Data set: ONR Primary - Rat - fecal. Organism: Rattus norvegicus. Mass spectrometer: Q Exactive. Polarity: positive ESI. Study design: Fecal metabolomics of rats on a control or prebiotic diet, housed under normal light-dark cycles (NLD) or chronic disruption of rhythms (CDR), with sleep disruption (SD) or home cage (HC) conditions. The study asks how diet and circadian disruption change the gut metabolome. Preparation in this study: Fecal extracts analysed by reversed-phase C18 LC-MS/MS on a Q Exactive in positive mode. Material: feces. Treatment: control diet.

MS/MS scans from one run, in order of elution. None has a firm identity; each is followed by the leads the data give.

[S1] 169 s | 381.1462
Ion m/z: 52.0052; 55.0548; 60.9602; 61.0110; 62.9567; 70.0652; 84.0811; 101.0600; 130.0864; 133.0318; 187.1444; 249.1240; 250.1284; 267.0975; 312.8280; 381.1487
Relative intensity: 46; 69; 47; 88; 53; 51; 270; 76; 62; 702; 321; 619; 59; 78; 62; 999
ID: Fragments with one fitting formula: 130.0864 C6H12NO2+, 101.0600 C5H9O2+, 84.0811 C5H10N+, 70.0652 C4H8N+, 55.0548 C4H7+. Commonly read as 84.0811 (lysine or pipecolate immonium), though other structures fit.

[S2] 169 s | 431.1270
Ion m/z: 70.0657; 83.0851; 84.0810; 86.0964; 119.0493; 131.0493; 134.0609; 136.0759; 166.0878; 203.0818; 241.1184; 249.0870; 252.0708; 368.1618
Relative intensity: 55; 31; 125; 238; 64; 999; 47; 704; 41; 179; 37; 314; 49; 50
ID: Tentative formulas, best first: C21H23N2O6S+ (92% of fragment height); C17H23N2O11+ (92% of fragment height). Top candidate: [M+H]+ of C21H22N2O6S. Under C21H23N2O6S+: fragments: 249.0870 C12H13N2O4+, 203.0818 C11H11N2O2+, 136.0759 C8H10NO+, 134.0609 C8H8NO+, 131.0493 C9H7O+, 119.0493 C8H7O+, 86.0964 C5H12N+, 84.0810 C5H10N+, 70.0657 C4H8N+.

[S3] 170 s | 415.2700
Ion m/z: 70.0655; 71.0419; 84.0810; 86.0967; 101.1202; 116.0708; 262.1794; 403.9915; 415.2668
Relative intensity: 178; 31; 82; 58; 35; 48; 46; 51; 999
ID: Fragments with one fitting formula: 116.0708 C5H10NO2+, 86.0967 C5H12N+, 84.0810 C5H10N+, 70.0655 C4H8N+. Commonly read as 86.0967 (leucine or isoleucine immonium), 84.0810 (lysine or pipecolate immonium), 70.0655 (proline immonium), though other structures fit. Tentative formulas, best first: C23H35N4O3+ (80% of fragment height).

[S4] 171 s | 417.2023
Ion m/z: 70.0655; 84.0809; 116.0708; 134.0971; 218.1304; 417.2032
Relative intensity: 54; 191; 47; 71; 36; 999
label: C4H8N+; C5H10N+; C5H10NO2+; C9H12N+; C14H18O2+•; C22H29N2O6+ precursor
ID: Likely formula C22H28N2O6 ([M+H]+, ion C22H29N2O6+). This scan alone may not settle the call. Confidence 0.89.
Chance of each structure for C22H28N2O6 [M+H]+: O=C(CCc1ccc(O)c(O)c1)NCCCCNC(=O)CCc1ccc(O)c(O)c1 (in silico), p=16%; O=C(CCc1ccc(O)cc1O)NCCCCNC(=O)CCc1ccc(O)cc1O, p=4%; not listed, p=80%

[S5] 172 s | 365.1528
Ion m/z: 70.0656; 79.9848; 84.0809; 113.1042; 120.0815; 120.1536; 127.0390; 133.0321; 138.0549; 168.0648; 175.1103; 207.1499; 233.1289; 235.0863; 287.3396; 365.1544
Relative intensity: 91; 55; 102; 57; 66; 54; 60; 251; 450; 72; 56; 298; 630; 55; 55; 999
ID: Tentative formulas, best first: C18H25N2O4S+ (78% of fragment height). Top candidate: [M+H]+ of C18H24N2O4S. Under C18H25N2O4S+: assigned ions: 235.0863 C15H11N2O+, 233.1289 C13H17N2O2+, 207.1499 C12H19N2O+, 168.0648 C8H10NO3+, 138.0549 C7H8NO2+, 133.0321 C5H9O2S+, 127.0390 C6H7O3+, 120.0815 C8H10N+, 84.0809 C5H10N+, 70.0656 C4H8N+.

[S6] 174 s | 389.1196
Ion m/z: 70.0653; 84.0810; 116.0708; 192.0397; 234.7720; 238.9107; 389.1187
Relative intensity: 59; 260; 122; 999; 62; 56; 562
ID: Fragments with one fitting formula: 116.0708 C5H10NO2+, 84.0810 C5H10N+, 70.0653 C4H8N+. Commonly read as 84.0810 (lysine or pipecolate immonium), though other structures fit.

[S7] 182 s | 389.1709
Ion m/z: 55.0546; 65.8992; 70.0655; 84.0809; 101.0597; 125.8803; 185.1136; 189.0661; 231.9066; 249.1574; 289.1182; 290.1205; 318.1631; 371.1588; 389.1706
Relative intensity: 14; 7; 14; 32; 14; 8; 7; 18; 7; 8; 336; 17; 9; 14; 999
label: C4H7+; -; C4H8N+; C5H10N+; C5H9O2+; -; -; C10H9N2O2+; -; -; C15H17N2O4+; -; -; C20H23N2O5+ (H2O lost); C20H25N2O6+ precursor
ID: Likely formula C20H24N2O6 ([M+H]+, ion C20H25N2O6+). This scan alone may not settle the call. Confidence 0.74.

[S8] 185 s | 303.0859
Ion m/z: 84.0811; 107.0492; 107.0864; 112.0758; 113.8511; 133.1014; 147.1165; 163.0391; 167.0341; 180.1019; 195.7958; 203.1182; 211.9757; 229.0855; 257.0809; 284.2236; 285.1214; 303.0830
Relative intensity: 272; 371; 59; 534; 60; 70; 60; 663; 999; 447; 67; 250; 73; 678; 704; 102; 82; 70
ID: Precursor loses CH2O2 to 257.0809, C2H2O3 to 229.0855. Fragments with one fitting formula: 133.1014 C10H13+, 112.0758 C6H10NO+, 107.0864 C8H11+, 84.0811 C5H10N+. Commonly read as 84.0811 (lysine or pipecolate immonium), though other structures fit.

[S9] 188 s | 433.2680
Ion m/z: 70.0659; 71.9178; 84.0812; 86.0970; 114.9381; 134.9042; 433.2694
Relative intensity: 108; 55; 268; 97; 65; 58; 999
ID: Fragments with one fitting formula: 86.0970 C5H12N+, 84.0812 C5H10N+, 70.0659 C4H8N+. Commonly read as 86.0970 (leucine or isoleucine immonium), 84.0812 (lysine or pipecolate immonium), 70.0659 (proline immonium), though other structures fit.

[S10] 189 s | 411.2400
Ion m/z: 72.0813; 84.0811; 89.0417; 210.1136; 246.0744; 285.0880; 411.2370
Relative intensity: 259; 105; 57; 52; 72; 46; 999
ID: Fragments with one fitting formula: 84.0811 C5H10N+, 72.0813 C4H10N+. Commonly read as 84.0811 (lysine or pipecolate immonium), though other structures fit.

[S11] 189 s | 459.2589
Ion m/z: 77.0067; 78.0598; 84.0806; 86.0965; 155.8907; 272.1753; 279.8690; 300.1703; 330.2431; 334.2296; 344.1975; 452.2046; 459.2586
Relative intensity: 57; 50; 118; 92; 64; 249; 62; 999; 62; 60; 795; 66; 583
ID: Fragments with one fitting formula: 86.0965 C5H12N+, 84.0806 C5H10N+.

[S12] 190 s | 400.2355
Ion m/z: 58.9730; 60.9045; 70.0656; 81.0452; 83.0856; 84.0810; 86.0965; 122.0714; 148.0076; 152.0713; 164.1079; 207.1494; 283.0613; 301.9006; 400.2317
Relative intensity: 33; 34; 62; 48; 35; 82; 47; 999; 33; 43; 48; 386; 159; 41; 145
label: -; -; C4H8N+; C4H5N2+; -; C5H10N+; C5H12N+; C6H8N3+; -; C8H10NO2+; C10H14NO+; C12H19N2O+; -; -; C21H30N5O3+ precursor
ID: Likely formula C21H29N5O3 ([M+H]+, ion C21H30N5O3+). This scan alone may not settle the call. Confidence 0.77.

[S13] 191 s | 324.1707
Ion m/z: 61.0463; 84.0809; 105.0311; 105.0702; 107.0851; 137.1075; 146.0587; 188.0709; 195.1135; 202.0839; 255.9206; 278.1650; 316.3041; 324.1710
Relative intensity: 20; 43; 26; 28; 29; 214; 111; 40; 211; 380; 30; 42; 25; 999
label: -; C5H10N+; -; C8H9+; C8H11+; C8H13N2+; -; C11H10NO2+; C10H15N2O2+; -; -; C18H20N3+ (CH2O2 lost); -; C19H22N3O2+ precursor
ID: Best ion formula, uncertain: C19H22N3O2+. This scan alone may not settle the call. Confidence 0.81.
Chance of each structure for C19H21N3O2 [M+H]+: CC(O)C(CCc1cccc2ccccc12)n1cnc(C(N)=O)c1, p=12%; not listed, p=88%

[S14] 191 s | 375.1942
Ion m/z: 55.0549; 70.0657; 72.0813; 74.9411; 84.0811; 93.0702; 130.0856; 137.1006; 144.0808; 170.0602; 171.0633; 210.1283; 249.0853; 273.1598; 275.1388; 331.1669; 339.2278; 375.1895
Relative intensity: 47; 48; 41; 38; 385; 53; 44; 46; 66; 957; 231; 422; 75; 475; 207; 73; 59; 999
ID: Fragments with one fitting formula: 144.0808 C10H10N+, 93.0702 C7H9+, 84.0811 C5H10N+. Commonly read as 84.0811 (lysine or pipecolate immonium), though other structures fit. Tentative formulas, best first: C17H31N2O5S+ (74% of fragment height).

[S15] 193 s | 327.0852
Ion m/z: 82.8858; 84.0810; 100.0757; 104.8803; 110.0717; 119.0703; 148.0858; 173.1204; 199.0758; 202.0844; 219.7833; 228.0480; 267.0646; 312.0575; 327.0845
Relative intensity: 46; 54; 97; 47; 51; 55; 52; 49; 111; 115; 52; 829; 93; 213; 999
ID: Precursor loses C2H4O2 to 267.0646. Fragments with one fitting formula: 119.0703 C5H11O3+, 84.0810 C5H10N+.

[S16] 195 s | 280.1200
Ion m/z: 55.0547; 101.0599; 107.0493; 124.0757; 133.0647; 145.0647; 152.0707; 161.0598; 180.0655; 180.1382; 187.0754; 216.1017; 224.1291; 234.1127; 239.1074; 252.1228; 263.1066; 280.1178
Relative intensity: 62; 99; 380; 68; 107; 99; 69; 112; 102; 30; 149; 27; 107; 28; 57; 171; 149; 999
label: C4H7+; C5H9O2+; C7H7O+; C7H10NO+; C9H9O+; C10H9O+; C8H10NO2+; C10H9O2+; C9H10NO3+; C11H18NO+ (C3O4 lost); C12H11O2+ (C2H7NO3 lost); C13H14NO2+ (CH2O2 + H2O lost); C12H18NO3+ (C2O2 lost); C13H16NO3+ (CH2O2 lost); -; C13H18NO4+ (CO lost); -; C14H18NO5+ precursor
ID: Best ion formula, uncertain: C14H18NO5+. Confidence 0.78.

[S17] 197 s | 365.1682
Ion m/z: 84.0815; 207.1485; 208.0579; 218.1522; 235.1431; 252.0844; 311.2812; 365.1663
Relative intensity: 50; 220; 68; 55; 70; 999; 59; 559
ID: Fragments with one fitting formula: 84.0815 C5H10N+. Tentative formulas, best first: C16H26N2NaO6+ (91% of fragment height).

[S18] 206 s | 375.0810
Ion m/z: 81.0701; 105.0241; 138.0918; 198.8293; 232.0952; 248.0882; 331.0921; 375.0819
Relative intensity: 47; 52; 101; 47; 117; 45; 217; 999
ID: Precursor loses CO2 to 331.0921. Fragments with one fitting formula: 138.0918 C8H12NO+, 81.0701 C6H9+.

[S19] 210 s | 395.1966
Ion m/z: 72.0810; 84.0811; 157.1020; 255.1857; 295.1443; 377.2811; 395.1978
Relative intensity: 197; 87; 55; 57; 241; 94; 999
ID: Fragments with one fitting formula: 157.1020 C12H13+, 84.0811 C5H10N+, 72.0810 C4H10N+. Commonly read as 84.0811 (lysine or pipecolate immonium), though other structures fit.

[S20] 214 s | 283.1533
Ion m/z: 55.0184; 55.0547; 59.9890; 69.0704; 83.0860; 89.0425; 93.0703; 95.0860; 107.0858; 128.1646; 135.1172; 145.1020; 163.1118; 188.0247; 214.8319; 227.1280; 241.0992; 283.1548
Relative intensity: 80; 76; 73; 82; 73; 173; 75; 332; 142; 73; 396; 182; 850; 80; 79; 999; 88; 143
label: C3H3O+; C4H7+; -; C5H9+; C6H11+; -; C7H9+; C7H11+; C8H11+; -; C10H15+; C11H13+; C11H15O+; -; -; C12H19O4+ (C3H4O lost); -; C15H23O5+ precursor
ID: Likely formula C15H22O5 ([M+H]+, ion C15H23O5+). This scan alone may not settle the call. Confidence 0.74.

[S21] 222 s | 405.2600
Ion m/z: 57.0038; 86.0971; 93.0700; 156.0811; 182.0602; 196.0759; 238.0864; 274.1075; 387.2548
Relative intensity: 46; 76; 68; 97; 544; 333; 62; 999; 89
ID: Fragments with one fitting formula: 156.0811 C11H10N+, 93.0700 C7H9+, 86.0971 C5H12N+.

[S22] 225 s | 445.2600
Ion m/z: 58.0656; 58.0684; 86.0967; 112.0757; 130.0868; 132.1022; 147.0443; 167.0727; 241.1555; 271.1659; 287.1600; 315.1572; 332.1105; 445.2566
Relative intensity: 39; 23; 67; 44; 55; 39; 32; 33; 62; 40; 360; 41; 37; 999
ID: Fragments with one fitting formula: 132.1022 C6H14NO2+, 130.0868 C6H12NO2+, 86.0967 C5H12N+, 58.0656 C3H8N+. Commonly read as 86.0967 (leucine or isoleucine immonium), though other structures fit.

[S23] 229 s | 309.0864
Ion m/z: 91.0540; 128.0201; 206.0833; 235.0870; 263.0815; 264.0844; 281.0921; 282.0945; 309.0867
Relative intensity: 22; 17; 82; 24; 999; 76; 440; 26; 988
label: -; -; -; -; C16H11N2O2+ (CH2O2 lost); -; C16H13N2O3+ (CO lost); -; C17H13N2O4+ precursor
ID: Likely Flazin, O=C(O)c1cc2c([nH]c3ccccc32)c(-c2ccc(CO)o2)n1 (C17H12N2O4, [M+H]+). Confidence 0.75.
Chance of each structure for C17H12N2O4 [M+H]+: Flazin, O=C(O)c1cc2c([nH]c3ccccc32)c(-c2ccc(CO)o2)n1, p=75%; not listed, p=25%

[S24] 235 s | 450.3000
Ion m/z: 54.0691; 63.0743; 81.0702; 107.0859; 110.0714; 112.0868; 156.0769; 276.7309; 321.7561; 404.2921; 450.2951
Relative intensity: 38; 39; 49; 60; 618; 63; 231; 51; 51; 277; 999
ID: Fragments with one fitting formula: 156.0769 C6H10N3O2+, 112.0868 C5H10N3+, 107.0859 C8H11+, 81.0702 C6H9+.

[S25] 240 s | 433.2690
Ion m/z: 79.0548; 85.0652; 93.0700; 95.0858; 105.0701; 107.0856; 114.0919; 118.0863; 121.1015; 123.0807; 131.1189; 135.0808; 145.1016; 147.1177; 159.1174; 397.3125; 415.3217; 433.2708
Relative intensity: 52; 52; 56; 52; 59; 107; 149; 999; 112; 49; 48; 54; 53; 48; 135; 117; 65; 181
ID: Best ion formula, uncertain: C27H38NaO3+. Another ion of the same compound would help confirm this. Much of the strong signal is not assigned to this ion.
